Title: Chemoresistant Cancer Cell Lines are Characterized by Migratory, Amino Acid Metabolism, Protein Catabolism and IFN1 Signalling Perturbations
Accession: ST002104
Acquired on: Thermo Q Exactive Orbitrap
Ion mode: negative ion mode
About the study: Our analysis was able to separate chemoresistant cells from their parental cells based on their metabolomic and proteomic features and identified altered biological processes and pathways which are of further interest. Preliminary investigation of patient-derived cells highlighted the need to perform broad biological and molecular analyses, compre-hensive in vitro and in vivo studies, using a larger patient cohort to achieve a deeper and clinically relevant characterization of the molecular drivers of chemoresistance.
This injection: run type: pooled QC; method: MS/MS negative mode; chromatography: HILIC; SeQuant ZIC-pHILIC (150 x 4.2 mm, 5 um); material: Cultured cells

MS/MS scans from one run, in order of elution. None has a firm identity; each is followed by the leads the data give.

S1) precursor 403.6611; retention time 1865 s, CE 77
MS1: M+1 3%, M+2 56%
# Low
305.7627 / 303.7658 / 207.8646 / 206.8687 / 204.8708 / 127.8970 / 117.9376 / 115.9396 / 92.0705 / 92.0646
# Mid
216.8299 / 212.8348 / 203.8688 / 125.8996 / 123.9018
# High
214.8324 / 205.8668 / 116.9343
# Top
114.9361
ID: Likely inorganic or metal-containing ion. Estimated probability 0.80.

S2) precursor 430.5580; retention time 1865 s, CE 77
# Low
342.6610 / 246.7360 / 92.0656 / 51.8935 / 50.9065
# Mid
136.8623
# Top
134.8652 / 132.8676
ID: Likely inorganic or metal-containing ion. Estimated probability 0.80.

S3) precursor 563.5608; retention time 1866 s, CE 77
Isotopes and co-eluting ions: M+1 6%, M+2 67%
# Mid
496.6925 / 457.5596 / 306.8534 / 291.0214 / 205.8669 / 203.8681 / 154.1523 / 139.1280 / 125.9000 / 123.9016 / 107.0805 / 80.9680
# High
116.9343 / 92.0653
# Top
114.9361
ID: Likely inorganic or metal-containing ion. Estimated probability 0.65.

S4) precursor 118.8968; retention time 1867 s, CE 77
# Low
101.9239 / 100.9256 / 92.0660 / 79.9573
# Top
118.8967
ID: Likely inorganic or metal-containing ion. Estimated probability 0.80.

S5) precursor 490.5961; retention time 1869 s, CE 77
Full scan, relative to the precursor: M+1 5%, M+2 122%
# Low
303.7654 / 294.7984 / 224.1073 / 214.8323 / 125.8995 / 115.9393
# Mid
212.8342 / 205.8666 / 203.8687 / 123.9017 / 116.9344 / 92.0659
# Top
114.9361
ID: Likely inorganic or metal-containing ion. Estimated probability 0.80.

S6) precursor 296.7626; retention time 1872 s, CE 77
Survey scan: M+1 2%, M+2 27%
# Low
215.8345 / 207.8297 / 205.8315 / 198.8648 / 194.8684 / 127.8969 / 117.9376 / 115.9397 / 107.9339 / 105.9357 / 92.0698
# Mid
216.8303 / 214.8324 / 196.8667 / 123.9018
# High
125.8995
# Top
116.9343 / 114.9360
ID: Likely inorganic or metal-containing ion. Estimated probability 0.80.

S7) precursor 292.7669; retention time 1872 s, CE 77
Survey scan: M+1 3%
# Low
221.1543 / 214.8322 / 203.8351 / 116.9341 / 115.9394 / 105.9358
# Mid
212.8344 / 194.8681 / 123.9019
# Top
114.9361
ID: Likely inorganic or metal-containing ion. Estimated probability 0.80.

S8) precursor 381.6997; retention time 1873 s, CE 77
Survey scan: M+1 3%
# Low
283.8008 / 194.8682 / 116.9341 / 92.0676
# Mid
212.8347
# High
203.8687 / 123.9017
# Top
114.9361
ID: Likely inorganic or metal-containing ion. Estimated probability 0.80.

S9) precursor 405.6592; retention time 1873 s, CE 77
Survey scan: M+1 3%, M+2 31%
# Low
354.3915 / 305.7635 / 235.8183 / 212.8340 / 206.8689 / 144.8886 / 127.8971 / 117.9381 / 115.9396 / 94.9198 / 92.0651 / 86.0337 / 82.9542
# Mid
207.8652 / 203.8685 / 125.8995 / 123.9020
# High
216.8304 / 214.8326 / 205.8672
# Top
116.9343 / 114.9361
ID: Likely inorganic or metal-containing ion. Estimated probability 0.80.

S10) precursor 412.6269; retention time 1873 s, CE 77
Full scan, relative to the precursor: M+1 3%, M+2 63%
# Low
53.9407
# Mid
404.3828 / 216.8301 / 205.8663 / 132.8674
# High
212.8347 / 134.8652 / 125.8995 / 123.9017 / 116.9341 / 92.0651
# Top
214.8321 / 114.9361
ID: Likely inorganic or metal-containing ion. Estimated probability 0.80.

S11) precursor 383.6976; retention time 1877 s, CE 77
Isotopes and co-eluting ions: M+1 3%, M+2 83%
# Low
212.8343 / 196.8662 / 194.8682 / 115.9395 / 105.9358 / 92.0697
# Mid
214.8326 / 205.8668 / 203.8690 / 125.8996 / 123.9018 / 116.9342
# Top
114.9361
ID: Likely inorganic or metal-containing ion. Estimated probability 0.80.

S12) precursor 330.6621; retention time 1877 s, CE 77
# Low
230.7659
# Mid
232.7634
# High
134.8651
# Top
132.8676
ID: Likely inorganic or metal-containing ion. Estimated probability 0.80.

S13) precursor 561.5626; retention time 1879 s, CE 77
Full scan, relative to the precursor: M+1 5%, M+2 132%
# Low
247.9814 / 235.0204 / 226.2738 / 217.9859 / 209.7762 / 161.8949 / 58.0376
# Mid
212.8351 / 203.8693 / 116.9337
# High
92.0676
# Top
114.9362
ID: Likely inorganic or metal-containing ion. Estimated probability 0.80.

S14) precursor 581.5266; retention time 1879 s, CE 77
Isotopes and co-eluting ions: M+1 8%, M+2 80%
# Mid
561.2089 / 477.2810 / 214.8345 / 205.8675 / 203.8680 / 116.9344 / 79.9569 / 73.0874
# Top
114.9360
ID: Likely inorganic or metal-containing ion. Estimated probability 0.80.

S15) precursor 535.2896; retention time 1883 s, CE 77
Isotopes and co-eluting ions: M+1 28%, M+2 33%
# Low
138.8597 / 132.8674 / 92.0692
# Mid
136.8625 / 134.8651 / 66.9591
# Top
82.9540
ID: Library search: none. Ranked ion formulas (unconfirmed): C24H44ClN4O7-, score 0.15.

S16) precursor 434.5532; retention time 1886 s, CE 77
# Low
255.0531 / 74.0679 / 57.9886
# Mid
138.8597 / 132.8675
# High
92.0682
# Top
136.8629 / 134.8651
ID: Likely inorganic or metal-containing ion. Estimated probability 0.80.

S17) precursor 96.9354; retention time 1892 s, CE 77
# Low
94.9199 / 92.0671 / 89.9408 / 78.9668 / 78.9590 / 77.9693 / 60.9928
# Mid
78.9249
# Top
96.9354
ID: Likely inorganic or metal-containing ion. Estimated probability 0.80.

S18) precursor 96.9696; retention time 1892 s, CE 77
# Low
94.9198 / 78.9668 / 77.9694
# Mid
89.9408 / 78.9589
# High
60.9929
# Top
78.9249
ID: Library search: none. Formula: undetermined. Precursor loses HCl to 60.9929. The spectrum may be mixed.

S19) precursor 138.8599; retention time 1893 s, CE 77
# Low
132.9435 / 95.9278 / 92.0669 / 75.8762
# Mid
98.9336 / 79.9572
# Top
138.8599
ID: Likely inorganic or metal-containing ion. Estimated probability 0.65.

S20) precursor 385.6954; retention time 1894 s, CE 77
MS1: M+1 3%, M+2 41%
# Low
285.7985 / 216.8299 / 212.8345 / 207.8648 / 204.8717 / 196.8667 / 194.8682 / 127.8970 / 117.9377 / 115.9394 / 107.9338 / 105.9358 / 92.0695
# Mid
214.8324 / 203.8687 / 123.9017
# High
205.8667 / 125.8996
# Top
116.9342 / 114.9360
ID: Likely inorganic or metal-containing ion. Estimated probability 0.80.

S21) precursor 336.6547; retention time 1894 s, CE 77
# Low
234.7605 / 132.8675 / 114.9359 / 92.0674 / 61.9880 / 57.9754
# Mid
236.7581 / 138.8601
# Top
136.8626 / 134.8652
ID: Likely inorganic or metal-containing ion. Estimated probability 0.80.

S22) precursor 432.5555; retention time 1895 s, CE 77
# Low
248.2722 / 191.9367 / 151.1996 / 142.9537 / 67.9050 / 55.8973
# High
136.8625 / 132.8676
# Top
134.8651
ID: Likely inorganic or metal-containing ion. Estimated probability 0.80.
